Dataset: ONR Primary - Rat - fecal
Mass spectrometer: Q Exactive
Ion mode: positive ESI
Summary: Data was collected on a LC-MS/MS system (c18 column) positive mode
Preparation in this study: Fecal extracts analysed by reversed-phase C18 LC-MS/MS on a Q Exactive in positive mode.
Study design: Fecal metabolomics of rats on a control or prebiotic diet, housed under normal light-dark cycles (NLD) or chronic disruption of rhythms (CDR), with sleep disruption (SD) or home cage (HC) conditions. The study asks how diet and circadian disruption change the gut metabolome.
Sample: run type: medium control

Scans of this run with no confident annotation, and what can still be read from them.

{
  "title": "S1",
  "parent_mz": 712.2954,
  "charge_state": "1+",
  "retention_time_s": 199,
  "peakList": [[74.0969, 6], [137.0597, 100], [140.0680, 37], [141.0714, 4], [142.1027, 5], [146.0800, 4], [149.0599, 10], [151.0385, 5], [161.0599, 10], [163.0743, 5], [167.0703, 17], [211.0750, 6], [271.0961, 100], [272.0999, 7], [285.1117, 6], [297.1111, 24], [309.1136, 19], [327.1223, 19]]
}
Ion C37H46NO13+, likely [M+NH4]+ of C37H42O13; structure open.
Assigned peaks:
  137.0597 C8H9O2+
  149.0599 C9H9O2+
  151.0385 C8H7O3+
  161.0599 C10H9O2+
  163.0743 C10H11O2+
  167.0703 C9H11O3+
  211.0750 C14H11O2+
  271.0961 C16H15O4+
  285.1117 C17H17O4+
  297.1111 C18H17O4+
  309.1136 C22H15NO+•
  327.1223 C19H19O5+

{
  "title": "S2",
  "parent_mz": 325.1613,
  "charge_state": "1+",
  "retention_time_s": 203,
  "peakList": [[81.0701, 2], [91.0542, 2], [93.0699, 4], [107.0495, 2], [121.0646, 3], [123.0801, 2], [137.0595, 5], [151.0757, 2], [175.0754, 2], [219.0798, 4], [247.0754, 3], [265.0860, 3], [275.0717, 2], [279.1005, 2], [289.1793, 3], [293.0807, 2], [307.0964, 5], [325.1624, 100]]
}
Best ion formula, uncertain: C15H26NaO6+.
Assigned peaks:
  81.0701 C6H9+
  91.0542 C7H7+
  93.0699 C7H9+
  107.0495 C7H7O+
  121.0646 C8H9O+
  123.0801 C8H11O+
  137.0595 C8H9O2+
  151.0757 C9H11O2+
  175.0754 C11H11O2+
  325.1624 C15H26NaO6+ precursor

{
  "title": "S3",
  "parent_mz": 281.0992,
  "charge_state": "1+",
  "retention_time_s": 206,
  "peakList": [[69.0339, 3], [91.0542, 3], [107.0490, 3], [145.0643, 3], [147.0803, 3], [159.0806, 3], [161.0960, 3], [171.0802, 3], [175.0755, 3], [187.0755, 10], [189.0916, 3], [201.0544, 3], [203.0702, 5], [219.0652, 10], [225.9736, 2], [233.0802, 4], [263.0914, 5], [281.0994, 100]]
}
Best ion formula, uncertain: C12H18NaO6+. Another ion of the same compound would help confirm this.
Assigned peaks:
  69.0339 C4H5O+
  91.0542 C7H7+
  107.0490 C7H7O+
  145.0643 C10H9O+
  147.0803 C10H11O+
  159.0806 C11H11O+
  161.0960 C11H13O+
  175.0755 C11H11O2+
  187.0755 C12H11O2+
  189.0916 C12H13O2+
  203.0702 C12H11O3+
  281.0994 C12H18NaO6+ precursor

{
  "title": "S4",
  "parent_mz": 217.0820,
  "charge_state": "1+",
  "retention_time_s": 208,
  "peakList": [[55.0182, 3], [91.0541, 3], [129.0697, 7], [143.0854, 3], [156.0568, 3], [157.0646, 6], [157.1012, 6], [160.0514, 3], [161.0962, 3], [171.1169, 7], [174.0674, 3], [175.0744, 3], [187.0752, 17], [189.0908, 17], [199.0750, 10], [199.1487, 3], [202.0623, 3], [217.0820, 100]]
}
Fragments with one fitting formula: 91.0541 C7H7+, 55.0182 C3H3O+. Often a marker: 91.0541 (benzyl or tropylium); isomers are possible. No formula scored well. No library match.

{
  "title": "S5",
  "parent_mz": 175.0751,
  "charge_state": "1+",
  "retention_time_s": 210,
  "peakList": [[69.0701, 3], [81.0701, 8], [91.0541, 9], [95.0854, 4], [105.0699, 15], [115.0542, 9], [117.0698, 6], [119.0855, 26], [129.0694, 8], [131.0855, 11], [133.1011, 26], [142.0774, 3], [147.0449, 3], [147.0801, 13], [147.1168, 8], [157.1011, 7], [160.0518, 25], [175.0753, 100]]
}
Ion formula C11H11O2+; adduct and structure open. This scan alone may not settle the call.
Assigned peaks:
  91.0541 C7H7+
  105.0699 C8H9+
  115.0542 C9H7+
  117.0698 C9H9+
  119.0855 C9H11+
  129.0694 C10H9+
  131.0855 C10H11+
  147.0449 C9H7O2+
  147.0801 C10H11O+
  160.0518 C10H8O2+•
  175.0753 C11H11O2+ precursor
Ranked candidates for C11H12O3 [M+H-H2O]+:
  methyl 4-methoxycinnamate, COC(=O)C=Cc1ccc(OC)cc1 36%
  Dehydrozingerone, COc1cc(C=CC(C)=O)ccc1O 4%
  something else 60%

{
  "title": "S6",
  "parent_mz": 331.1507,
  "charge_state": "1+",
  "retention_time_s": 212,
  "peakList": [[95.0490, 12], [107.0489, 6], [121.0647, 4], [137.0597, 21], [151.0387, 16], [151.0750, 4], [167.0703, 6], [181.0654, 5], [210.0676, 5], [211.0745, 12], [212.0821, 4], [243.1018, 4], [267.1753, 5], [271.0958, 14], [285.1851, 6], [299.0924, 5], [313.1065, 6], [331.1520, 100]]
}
Best ion formula, uncertain: C17H24NaO5+. The call may need more than this one scan.
Assigned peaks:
  95.0490 C6H7O+
  107.0489 C7H7O+
  121.0647 C8H9O+
  137.0597 C8H9O2+
  151.0387 C8H7O3+
  151.0750 C9H11O2+
  167.0703 C9H11O3+
  181.0654 C13H9O+
  211.0745 C14H11O2+
  212.0821 C14H12O2+•
  243.1018 C15H15O3+
  331.1520 C17H24NaO5+ precursor

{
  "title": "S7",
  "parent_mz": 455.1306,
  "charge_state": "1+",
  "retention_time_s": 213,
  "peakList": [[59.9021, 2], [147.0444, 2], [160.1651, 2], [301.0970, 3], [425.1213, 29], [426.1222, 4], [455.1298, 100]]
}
Ion C22H24NaO9+, likely [M+Na]+ of C22H24O9; structure open.
Assigned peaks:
  147.0444 C9H7O2+
  425.1213 C21H22NaO8+
  455.1298 C22H24NaO9+ precursor
Ranked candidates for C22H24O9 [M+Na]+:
  Agecorynin C, COc1cc(OC)c(-c2cc(=O)c3c(OC)c(OC)c(OC)c(OC)c3o2)cc1OC 33%
  something else 67%

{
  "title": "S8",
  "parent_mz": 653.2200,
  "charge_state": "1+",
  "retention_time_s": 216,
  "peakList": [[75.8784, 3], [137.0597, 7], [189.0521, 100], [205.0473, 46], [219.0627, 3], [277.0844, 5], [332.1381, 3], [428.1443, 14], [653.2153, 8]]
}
Ion C32H38NaO13+, likely [M+Na]+ of C32H38O13; structure open. This scan alone may not settle the call.
Assigned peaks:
  137.0597 C8H9O2+
  189.0521 C9H10NaO3+
  205.0473 C9H10NaO4+
  428.1443 C21H25NaO8+•
  653.2153 C32H38NaO13+ precursor

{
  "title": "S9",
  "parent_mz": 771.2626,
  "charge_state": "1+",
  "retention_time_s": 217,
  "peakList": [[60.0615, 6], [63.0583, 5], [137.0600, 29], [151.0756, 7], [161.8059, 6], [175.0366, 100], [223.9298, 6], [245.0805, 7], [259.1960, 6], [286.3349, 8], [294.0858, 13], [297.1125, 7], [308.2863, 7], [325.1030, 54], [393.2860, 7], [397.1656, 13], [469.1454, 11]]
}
Fragments with one fitting formula: 151.0756 C9H11O2+, 137.0600 C8H9O2+. No formula scored well. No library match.

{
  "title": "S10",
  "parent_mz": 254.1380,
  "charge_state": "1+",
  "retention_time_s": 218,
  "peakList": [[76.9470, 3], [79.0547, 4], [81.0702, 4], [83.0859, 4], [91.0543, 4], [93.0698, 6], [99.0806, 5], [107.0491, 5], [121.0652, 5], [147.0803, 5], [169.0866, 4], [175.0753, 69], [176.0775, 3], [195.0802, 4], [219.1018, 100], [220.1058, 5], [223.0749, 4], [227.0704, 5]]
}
Ion C13H20NO4+, likely [M+NH4]+ of C13H16O4; structure open.
Assigned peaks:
  83.0859 C6H11+
  91.0543 C7H7+
  93.0698 C7H9+
  99.0806 C6H11O+
  107.0491 C7H7O+
  121.0652 C8H9O+
  147.0803 C10H11O+
  169.0866 C9H13O3+
  175.0753 C11H11O2+
  219.1018 C13H15O3+

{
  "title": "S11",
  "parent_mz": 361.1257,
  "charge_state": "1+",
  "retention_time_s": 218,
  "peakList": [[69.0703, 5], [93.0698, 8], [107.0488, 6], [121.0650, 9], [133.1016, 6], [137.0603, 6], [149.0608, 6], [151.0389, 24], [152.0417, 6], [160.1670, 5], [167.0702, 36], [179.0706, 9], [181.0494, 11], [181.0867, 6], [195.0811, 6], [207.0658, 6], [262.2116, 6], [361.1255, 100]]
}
Fragments with one fitting formula: 133.1016 C10H13+, 121.0650 C8H9O+, 107.0488 C7H7O+, 93.0698 C7H9+, 69.0703 C5H9+. No formula scored well. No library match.

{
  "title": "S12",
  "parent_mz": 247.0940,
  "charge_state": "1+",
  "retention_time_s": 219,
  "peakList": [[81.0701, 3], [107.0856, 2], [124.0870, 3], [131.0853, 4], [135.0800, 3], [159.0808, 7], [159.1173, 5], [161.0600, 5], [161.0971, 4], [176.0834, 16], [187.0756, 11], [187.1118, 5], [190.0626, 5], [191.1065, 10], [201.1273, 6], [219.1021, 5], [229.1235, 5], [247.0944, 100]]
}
Best ion formula, uncertain: C12H16NaO4+. Another ion of the same compound would help confirm this.
Assigned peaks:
  81.0701 C6H9+
  107.0856 C8H11+
  131.0853 C10H11+
  135.0800 C9H11O+
  159.0808 C11H11O+
  161.0600 C10H9O2+
  176.0834 C11H12O2+•
  187.0756 C12H11O2+
  247.0944 C12H16NaO4+ precursor

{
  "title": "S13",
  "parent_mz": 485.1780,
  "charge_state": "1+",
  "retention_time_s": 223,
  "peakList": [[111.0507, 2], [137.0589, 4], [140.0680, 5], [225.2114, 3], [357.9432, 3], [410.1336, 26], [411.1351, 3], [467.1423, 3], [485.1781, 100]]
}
Ion C24H30NaO9+, likely [M+Na]+ of C24H30O9; structure open. This scan alone may not settle the call.
Assigned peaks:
  137.0589 C8H9O2+
  410.1336 C21H23NaO7+•
  485.1781 C24H30NaO9+ precursor

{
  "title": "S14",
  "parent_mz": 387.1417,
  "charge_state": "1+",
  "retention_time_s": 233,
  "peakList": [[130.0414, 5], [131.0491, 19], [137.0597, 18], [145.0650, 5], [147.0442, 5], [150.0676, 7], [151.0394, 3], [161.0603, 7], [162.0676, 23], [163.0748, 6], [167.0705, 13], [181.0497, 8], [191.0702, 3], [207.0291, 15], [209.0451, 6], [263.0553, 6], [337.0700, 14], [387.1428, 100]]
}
Probably not a sample metabolite as such: calcium adduct ion, CaC13H28N2O7Na+.

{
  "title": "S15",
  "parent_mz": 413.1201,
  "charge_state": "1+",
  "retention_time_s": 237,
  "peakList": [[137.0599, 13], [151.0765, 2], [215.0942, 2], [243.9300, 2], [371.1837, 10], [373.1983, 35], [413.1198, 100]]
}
Best ion formula, uncertain: C20H22NaO8+. Another ion of the same compound would help confirm this.

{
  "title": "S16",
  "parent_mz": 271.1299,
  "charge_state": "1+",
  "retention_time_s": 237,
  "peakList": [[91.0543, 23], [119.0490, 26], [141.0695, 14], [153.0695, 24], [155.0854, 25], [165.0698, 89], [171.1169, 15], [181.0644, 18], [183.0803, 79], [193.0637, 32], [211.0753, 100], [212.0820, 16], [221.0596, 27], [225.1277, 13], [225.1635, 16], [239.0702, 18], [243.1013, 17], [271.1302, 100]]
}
Ion formula C15H20NaO3+; adduct and structure open. Another ion of the same compound would help confirm this.
Assigned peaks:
  91.0543 C7H7+
  119.0490 C8H7O+
  141.0695 C11H9+
  153.0695 C12H9+
  155.0854 C12H11+
  165.0698 C13H9+
  171.1169 C13H15+
  183.0803 C13H11O+
  271.1302 C15H20NaO3+ precursor

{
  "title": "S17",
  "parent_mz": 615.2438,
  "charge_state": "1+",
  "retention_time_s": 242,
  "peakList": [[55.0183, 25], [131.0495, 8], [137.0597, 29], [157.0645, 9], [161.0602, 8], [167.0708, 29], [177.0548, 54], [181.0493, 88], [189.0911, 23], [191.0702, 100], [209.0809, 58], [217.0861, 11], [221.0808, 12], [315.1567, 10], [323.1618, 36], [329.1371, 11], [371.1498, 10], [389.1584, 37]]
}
Ion C32H39O12+, likely [M+H]+ of C32H38O12; structure open. Class: Furanoid lignans.
Assigned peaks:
  55.0183 C3H3O+
  131.0495 C9H7O+
  137.0597 C8H9O2+
  157.0645 C11H9O+
  161.0602 C10H9O2+
  167.0708 C9H11O3+
  177.0548 C10H9O3+
  181.0493 C9H9O4+
  189.0911 C12H13O2+
  191.0702 C11H11O3+
  209.0809 C11H13O4+
  217.0861 C13H13O3+
  221.0808 C12H13O4+
  329.1371 C19H21O5+
  371.1498 C21H23O6+
  389.1584 C21H25O7+
Ranked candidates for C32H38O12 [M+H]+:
  buddlenol C, COc1cc(C(O)C(CO)Oc2c(OC)cc(C3OCC4C(c5cc(OC)c(O)c(OC)c5)OCC34)cc2OC)ccc1O 18%
  something else 82%

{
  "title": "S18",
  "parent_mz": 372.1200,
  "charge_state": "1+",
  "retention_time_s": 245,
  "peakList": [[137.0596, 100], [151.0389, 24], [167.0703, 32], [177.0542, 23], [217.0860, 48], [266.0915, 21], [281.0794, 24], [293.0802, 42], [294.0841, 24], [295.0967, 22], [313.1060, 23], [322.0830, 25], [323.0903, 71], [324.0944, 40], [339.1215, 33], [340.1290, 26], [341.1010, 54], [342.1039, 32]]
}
Fragments with one fitting formula: 167.0703 C9H11O3+. No formula scored well. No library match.

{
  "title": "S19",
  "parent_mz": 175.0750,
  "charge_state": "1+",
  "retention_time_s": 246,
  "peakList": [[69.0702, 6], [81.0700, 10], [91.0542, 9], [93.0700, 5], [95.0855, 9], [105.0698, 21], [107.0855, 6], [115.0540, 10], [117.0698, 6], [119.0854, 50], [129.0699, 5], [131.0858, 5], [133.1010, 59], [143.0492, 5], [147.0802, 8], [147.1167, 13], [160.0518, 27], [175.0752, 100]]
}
Ion formula C11H11O2+; adduct and structure open. May be an in-source fragment.
Assigned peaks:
  91.0542 C7H7+
  93.0700 C7H9+
  105.0698 C8H9+
  115.0540 C9H7+
  117.0698 C9H9+
  119.0854 C9H11+
  129.0699 C10H9+
  131.0858 C10H11+
  143.0492 C10H7O+
  147.0802 C10H11O+
  160.0518 C10H8O2+•
  175.0752 C11H11O2+ precursor

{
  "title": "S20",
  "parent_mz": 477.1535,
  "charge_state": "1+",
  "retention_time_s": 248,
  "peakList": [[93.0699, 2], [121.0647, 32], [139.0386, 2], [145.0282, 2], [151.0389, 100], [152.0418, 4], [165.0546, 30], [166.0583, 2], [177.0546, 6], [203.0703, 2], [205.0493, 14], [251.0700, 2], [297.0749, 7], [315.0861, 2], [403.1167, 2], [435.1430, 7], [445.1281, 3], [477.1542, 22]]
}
Ranked ion formulas (unconfirmed): C27H25O8+ (93% of fragment height). If C27H25O8+: assigned ions: 435.1430 C25H23O7+, 297.0749 C17H13O5+, 205.0493 C11H9O4+, 177.0546 C10H9O3+, 165.0546 C9H9O3+, 151.0389 C8H7O3+, 121.0647 C8H9O+. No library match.

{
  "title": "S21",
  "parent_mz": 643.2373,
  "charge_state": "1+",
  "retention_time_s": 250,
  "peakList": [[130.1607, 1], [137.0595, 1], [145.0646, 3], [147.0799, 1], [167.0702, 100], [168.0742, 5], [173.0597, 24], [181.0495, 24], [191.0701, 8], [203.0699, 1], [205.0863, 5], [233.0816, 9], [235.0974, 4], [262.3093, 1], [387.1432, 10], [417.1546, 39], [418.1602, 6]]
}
Ion C33H39O13+, likely [M+H]+ of C33H38O13; structure open. Class: Furanoid lignans.
Assigned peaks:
  167.0702 C9H11O3+
  173.0597 C11H9O2+
  181.0495 C9H9O4+
  191.0701 C11H11O3+
  205.0863 C12H13O3+
  233.0816 C13H13O4+
  387.1432 C21H23O7+
  417.1546 C22H25O8+

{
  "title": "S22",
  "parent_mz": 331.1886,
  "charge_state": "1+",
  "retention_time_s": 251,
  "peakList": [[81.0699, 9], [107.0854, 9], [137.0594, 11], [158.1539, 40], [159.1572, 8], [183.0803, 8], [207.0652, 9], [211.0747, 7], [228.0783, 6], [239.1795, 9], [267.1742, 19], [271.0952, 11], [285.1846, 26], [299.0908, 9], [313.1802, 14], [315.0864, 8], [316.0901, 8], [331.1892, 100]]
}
Ion formula C20H27O4+; adduct and structure open. This scan alone may not settle the call.
Assigned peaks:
  81.0699 C6H9+
  107.0854 C8H11+
  137.0594 C8H9O2+
  183.0803 C13H11O+
  207.0652 C11H11O4+
  228.0783 C14H12O3+•
  239.1795 C18H23+
  267.1742 C19H23O+
  285.1846 C19H25O2+
  313.1802 C20H25O3+
  331.1892 C20H27O4+ precursor

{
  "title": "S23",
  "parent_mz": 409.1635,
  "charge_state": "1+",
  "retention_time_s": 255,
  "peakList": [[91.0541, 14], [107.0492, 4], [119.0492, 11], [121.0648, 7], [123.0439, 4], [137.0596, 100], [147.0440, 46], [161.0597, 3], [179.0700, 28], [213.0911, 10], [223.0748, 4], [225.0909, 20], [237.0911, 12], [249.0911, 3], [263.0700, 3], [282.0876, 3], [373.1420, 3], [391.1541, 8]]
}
Best ion formula, uncertain: C24H25O6+.
Assigned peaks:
  91.0541 C7H7+
  119.0492 C8H7O+
  121.0648 C8H9O+
  137.0596 C8H9O2+
  147.0440 C9H7O2+
  179.0700 C10H11O3+
  213.0911 C14H13O2+
  223.0748 C15H11O2+
  225.0909 C15H13O2+
  237.0911 C16H13O2+
  391.1541 C24H23O5+
Ranked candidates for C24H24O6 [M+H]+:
  COc1cc(C2Oc3cc(O)cc(CCc4ccc(O)cc4)c3CC2O)ccc1O 13%
  something else 87%

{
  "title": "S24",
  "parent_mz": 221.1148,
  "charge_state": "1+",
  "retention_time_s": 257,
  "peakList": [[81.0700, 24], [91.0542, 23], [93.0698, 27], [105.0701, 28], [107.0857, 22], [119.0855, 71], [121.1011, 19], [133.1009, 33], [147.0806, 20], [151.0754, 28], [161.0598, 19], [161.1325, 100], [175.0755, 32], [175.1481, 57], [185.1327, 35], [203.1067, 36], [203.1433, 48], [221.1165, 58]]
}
Best ion formula, uncertain: C11H18NaO3+.
Assigned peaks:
  81.0700 C6H9+
  91.0542 C7H7+
  93.0698 C7H9+
  105.0701 C8H9+
  107.0857 C8H11+
  119.0855 C9H11+
  121.1011 C9H13+
  133.1009 C10H13+
  147.0806 C10H11O+
  151.0754 C9H11O2+
  221.1165 C11H18NaO3+ precursor

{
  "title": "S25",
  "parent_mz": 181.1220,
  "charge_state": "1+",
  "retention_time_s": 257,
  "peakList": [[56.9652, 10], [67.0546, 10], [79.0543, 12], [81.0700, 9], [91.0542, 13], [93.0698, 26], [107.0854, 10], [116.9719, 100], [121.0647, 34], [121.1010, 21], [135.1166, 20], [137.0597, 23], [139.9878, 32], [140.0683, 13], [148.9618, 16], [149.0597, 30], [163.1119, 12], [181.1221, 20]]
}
Ion formula C11H17O2+; adduct and structure open.
